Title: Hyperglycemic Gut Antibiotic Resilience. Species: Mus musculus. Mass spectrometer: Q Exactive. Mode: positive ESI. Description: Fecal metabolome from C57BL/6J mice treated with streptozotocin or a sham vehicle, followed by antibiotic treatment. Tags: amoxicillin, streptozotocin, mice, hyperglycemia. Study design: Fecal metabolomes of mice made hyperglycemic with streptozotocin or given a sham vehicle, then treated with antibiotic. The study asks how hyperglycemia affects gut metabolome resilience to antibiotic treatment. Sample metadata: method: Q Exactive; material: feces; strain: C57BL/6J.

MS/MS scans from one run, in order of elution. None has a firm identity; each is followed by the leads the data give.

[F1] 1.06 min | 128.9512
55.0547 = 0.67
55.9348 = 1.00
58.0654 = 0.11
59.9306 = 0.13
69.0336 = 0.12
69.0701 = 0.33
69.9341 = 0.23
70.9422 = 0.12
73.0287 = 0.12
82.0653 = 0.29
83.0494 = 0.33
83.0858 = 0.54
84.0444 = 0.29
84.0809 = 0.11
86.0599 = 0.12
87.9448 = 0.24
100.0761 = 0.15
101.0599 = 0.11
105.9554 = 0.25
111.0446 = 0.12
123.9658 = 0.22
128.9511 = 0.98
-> Unknown.

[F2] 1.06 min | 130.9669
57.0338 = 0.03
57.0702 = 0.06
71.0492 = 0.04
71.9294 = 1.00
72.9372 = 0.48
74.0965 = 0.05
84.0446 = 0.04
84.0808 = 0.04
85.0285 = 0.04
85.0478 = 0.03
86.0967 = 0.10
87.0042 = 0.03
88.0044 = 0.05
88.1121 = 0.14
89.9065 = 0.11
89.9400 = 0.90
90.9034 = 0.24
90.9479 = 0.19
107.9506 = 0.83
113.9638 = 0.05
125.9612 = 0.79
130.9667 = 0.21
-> Reads as inorganic or metal-containing ion. (p = 0.80)

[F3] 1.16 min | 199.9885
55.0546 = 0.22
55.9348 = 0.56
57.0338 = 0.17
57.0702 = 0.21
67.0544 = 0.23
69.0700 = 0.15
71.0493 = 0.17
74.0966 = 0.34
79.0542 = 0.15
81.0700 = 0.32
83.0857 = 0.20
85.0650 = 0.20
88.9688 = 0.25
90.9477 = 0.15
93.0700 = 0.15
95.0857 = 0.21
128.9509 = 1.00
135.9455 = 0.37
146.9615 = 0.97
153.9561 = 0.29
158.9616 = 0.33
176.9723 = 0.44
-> Reads as inorganic or metal-containing ion. (p = 0.80)
